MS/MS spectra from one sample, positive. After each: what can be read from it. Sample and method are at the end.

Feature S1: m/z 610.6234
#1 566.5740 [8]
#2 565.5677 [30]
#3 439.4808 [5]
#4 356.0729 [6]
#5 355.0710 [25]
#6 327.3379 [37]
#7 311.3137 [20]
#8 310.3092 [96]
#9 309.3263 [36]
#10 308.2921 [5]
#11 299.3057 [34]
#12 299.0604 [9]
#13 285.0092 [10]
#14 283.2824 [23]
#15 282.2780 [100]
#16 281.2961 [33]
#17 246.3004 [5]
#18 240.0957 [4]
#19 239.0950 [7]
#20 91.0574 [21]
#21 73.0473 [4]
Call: Ion formula probably C38H80N3O2+. Another ion of the same compound would help confirm this. RT = 6.1 min.
Peak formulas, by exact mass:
  m/z 281.2961 C18H37N2+
  m/z 282.2780 C18H36NO+
  m/z 299.3057 C18H39N2O+
  m/z 308.2921 C20H38NO+
  m/z 309.3263 C20H41N2+
  m/z 310.3092 C20H40NO+
  m/z 327.3379 C20H43N2O+
  m/z 565.5677 C36H73N2O2+ loss of C2H7N

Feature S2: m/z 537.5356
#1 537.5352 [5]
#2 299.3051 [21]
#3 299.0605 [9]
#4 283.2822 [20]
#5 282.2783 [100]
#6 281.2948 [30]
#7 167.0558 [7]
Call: [M+H]+ of C34H68N2O2; probably N-[2-(hexadecanoylamino)ethyl]hexadecanamide, CCCCCCCCCCCCCCCC(=O)NCCNC(=O)CCCCCCCCCCCCCCC or a near isomer. Class: Fatty Acyls. RT = 6.1 min.
Peak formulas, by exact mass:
  m/z 281.2948 C18H37N2+
  m/z 282.2783 C18H36NO+
  m/z 299.3051 C18H39N2O+
  m/z 537.5352 precursor
Possible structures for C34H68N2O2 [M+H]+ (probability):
  72% N-[2-(hexadecanoylamino)ethyl]hexadecanamide, CCCCCCCCCCCCCCCC(=O)NCCNC(=O)CCCCCCCCCCCCCCC
  4% 2-hexyl-N-[2-(2-hexyldecanoylamino)ethyl]decanamide, CCCCCCCCC(CCCCCC)C(=O)NCCNC(=O)C(CCCCCC)CCCCCCCC
  24% not listed

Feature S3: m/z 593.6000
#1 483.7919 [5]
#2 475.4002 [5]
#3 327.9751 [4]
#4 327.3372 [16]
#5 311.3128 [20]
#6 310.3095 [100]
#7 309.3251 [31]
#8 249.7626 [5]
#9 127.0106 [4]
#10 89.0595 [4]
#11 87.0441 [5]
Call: [M+H]+ of C38H76N2O2; probably CCCCCCCCCCCCCCCCCC(=O)NCCNC(=O)CCCCCCCCCCCCCCCCC or a near isomer. Class: Fatty Acyls. RT = 6.2 min.
Peak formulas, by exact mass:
  m/z 87.0441 C4H7O2+
  m/z 309.3251 C20H41N2+
  m/z 310.3095 C20H40NO+
  m/z 327.3372 C20H43N2O+
Possible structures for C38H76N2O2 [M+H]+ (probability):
  74% CCCCCCCCCCCCCCCCCC(=O)NCCNC(=O)CCCCCCCCCCCCCCCCC
  26% not listed

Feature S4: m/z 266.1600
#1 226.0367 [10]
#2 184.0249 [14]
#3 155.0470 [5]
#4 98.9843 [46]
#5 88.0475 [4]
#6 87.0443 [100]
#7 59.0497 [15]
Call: Likely formula C11H20O6 ([M+NH4]+, ion C11H24NO6+). RT = 6.2 min.
Peak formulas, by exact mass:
  m/z 59.0497 C3H7O+
  m/z 87.0443 C4H7O2+

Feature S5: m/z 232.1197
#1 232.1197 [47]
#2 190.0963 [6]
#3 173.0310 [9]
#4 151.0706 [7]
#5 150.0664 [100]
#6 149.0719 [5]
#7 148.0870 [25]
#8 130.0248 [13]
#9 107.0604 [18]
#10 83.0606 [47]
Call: Likely formula C11H13N5O ([M+H]+, ion C11H14N5O+). RT = 6.2 min.
Peak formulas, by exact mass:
  m/z 83.0606 C4H7N2+
  m/z 107.0604 C6H7N2+
  m/z 148.0870 C8H10N3+ loss of C3H4N2O
  m/z 149.0719 C8H9N2O+ loss of C3H5N3
  m/z 150.0664 C7H8N3O+ loss of C4H6N2
  m/z 190.0963 C10H12N3O+ loss of CH2N2
  m/z 232.1197 precursor

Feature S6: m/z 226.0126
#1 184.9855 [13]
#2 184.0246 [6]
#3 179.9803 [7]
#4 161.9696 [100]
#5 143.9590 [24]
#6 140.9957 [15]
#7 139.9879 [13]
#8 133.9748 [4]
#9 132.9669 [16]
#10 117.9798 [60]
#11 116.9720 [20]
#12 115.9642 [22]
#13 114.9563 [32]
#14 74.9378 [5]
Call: Reads as inorganic or metal-containing ion. RT = 6.2 min

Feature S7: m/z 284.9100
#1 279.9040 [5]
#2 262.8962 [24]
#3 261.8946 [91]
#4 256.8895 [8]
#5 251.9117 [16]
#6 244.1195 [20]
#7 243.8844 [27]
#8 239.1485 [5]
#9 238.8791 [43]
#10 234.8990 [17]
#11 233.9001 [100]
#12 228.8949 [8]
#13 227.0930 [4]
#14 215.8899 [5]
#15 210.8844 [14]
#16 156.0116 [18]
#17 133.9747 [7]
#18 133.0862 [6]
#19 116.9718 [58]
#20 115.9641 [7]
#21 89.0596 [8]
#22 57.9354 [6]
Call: Reads as inorganic or metal-containing ion. RT = 6.2 min

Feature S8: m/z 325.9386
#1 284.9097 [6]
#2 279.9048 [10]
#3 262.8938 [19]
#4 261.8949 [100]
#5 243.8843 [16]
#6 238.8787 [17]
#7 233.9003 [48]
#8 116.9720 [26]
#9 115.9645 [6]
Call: Reads as inorganic or metal-containing ion. RT = 6.2 min

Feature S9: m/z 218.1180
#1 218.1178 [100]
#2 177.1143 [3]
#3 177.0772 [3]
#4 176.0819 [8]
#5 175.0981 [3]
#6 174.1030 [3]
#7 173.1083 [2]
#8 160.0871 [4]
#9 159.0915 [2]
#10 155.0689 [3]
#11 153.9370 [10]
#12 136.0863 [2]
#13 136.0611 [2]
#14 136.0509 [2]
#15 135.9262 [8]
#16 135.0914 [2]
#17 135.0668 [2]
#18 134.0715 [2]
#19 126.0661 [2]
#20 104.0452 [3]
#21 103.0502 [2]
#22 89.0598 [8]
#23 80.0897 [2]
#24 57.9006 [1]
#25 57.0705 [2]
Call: Ion formula probably C13H16NO2+. This scan alone may not settle the call. RT = 6.2 min.
Peak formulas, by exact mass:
  m/z 57.0705 C4H9+
  m/z 218.1178 precursor

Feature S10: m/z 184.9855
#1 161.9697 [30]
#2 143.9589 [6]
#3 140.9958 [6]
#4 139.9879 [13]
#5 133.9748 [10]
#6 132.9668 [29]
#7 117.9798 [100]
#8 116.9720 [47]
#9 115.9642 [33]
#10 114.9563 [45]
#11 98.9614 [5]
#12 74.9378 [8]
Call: Reads as inorganic or metal-containing ion. RT = 6.2 min

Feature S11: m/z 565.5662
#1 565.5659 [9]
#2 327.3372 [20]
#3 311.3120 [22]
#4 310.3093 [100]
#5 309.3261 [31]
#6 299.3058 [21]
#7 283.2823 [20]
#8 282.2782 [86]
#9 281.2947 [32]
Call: [M+H]+ of C36H72N2O2; probably N-[2-(hexadecanoylamino)ethyl]octadecanamide, CCCCCCCCCCCCCCCCCC(=O)NCCNC(=O)CCCCCCCCCCCCCCC or a near isomer. Class: Fatty Acyls. RT = 6.3 min.
Peak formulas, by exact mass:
  m/z 281.2947 C18H37N2+
  m/z 282.2782 C18H36NO+
  m/z 299.3058 C18H39N2O+
  m/z 309.3261 C20H41N2+
  m/z 310.3093 C20H40NO+
  m/z 327.3372 C20H43N2O+
  m/z 565.5659 precursor
Possible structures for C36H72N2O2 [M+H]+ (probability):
  73% N-[2-(hexadecanoylamino)ethyl]octadecanamide, CCCCCCCCCCCCCCCCCC(=O)NCCNC(=O)CCCCCCCCCCCCCCC
  27% not listed

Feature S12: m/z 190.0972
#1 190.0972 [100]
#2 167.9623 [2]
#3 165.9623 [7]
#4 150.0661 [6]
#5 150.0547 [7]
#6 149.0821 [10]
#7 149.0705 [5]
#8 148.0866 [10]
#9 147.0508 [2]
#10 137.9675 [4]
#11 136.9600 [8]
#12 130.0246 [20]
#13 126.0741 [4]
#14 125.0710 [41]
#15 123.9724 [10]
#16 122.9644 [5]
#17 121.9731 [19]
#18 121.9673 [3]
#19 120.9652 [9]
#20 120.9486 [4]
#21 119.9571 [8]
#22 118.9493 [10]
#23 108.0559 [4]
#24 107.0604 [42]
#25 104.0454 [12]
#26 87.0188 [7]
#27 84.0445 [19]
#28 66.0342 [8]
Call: Likely formula C10H11N3O ([M+H]+, ion C10H12N3O+). RT = 6.3 min.
Peak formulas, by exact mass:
  m/z 66.0342 C4H4N+
  m/z 84.0445 C4H6NO+
  m/z 107.0604 C6H7N2+ loss of C4H5NO
  m/z 108.0559 C5H6N3+ loss of C5H6O
  m/z 125.0710 C6H9N2O+ loss of C4H3N
  m/z 148.0866 C8H10N3+ loss of C2H2O
  m/z 149.0705 C8H9N2O+ loss of C2H3N
  m/z 150.0661 C7H8N3O+ loss of C3H4
  m/z 190.0972 precursor
Possible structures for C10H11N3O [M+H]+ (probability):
  19% Cc1cc(C)n2c(=O)cc(C)nc2n1 (in silico)
  4% 2,6,9-trimethylpyrimido[1,6-a]pyrimidin-4-one, Cc1cc(=O)n2c(C)ncc(C)c2n1
  77% not listed

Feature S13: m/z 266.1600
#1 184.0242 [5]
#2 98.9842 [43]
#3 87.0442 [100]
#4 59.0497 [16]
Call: Likely formula C11H20O6 ([M+NH4]+, ion C11H24NO6+). RT = 6.3 min.
Peak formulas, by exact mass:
  m/z 59.0497 C3H7O+
  m/z 87.0442 C4H7O2+

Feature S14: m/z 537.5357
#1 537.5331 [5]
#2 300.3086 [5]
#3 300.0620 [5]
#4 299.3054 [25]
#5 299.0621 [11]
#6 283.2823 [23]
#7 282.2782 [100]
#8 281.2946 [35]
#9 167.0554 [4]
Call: [M+H]+ of C34H68N2O2; probably N-[2-(hexadecanoylamino)ethyl]hexadecanamide, CCCCCCCCCCCCCCCC(=O)NCCNC(=O)CCCCCCCCCCCCCCC or a near isomer. Class: Fatty Acyls. RT = 6.4 min.
Peak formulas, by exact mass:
  m/z 281.2946 C18H37N2+
  m/z 282.2782 C18H36NO+
  m/z 299.3054 C18H39N2O+
  m/z 537.5331 precursor
Possible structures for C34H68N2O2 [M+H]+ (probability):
  72% N-[2-(hexadecanoylamino)ethyl]hexadecanamide, CCCCCCCCCCCCCCCC(=O)NCCNC(=O)CCCCCCCCCCCCCCC
  4% 2-hexyl-N-[2-(2-hexyldecanoylamino)ethyl]decanamide, CCCCCCCCC(CCCCCC)C(=O)NCCNC(=O)C(CCCCCC)CCCCCCCC
  24% not listed

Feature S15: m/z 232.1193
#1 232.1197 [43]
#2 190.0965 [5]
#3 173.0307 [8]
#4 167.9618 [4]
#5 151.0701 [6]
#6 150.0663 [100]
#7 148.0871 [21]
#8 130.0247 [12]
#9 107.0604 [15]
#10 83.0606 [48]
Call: Likely formula C11H13N5O ([M+H]+, ion C11H14N5O+). RT = 6.4 min.
Peak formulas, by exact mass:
  m/z 83.0606 C4H7N2+
  m/z 107.0604 C6H7N2+
  m/z 148.0871 C8H10N3+ loss of C3H4N2O
  m/z 150.0663 C7H8N3O+ loss of C4H6N2
  m/z 190.0965 C10H12N3O+ loss of CH2N2
  m/z 232.1197 precursor

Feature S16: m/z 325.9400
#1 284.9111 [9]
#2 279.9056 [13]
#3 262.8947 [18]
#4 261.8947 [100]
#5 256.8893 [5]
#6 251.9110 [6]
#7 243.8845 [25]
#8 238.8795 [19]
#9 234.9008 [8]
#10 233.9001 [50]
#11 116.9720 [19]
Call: Reads as inorganic or metal-containing ion. RT = 6.4 min

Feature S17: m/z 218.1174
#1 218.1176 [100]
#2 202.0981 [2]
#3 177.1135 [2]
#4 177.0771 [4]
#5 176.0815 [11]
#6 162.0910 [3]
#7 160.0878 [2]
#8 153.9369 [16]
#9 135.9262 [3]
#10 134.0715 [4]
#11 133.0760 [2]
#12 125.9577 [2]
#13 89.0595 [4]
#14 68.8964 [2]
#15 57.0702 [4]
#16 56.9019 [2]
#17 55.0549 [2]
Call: Ion formula probably C13H16NO2+. RT = 6.4 min.
Peak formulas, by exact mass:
  m/z 55.0549 C4H7+
  m/z 57.0702 C4H9+
  m/z 162.0910 C10H12NO+ loss of C3H4O
  m/z 218.1176 precursor

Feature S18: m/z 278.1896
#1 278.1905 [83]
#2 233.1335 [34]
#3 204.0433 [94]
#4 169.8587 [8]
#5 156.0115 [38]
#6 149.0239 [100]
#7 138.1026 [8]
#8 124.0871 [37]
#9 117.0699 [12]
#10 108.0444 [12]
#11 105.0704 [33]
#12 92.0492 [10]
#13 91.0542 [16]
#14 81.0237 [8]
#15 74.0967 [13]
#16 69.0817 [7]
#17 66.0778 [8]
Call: Composition C20H24N+; not identified further. Much of the strong signal is not assigned to this ion. RT = 6.4 min

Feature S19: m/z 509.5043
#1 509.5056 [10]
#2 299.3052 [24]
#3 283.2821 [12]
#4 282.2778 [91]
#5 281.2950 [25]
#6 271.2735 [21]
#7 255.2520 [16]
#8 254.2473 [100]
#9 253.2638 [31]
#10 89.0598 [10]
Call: [M+H]+ of C32H64N2O2; probably N-[2-(tetradecanoylamino)ethyl]hexadecanamide, CCCCCCCCCCCCCCCC(=O)NCCNC(=O)CCCCCCCCCCCCC or a near isomer. RT = 6.4 min.
Peak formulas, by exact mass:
  m/z 253.2638 C16H33N2+
  m/z 254.2473 C16H32NO+
  m/z 271.2735 C16H35N2O+
  m/z 281.2950 C18H37N2+
  m/z 282.2778 C18H36NO+
  m/z 299.3052 C18H39N2O+
  m/z 509.5056 precursor
Possible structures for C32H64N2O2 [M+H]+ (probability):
  78% N-[2-(tetradecanoylamino)ethyl]hexadecanamide, CCCCCCCCCCCCCCCC(=O)NCCNC(=O)CCCCCCCCCCCCC
  22% not listed

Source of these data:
Mass spectrometer: Q Exactive
Material: sulfa drug standard mix (sulfamethazine, sulfamethizole, sulfachloropyridazine, amitriptyline, coumarin 314)
Run type: standard
Project: ONR RatStudy
Keywords: Sleep Deprivation
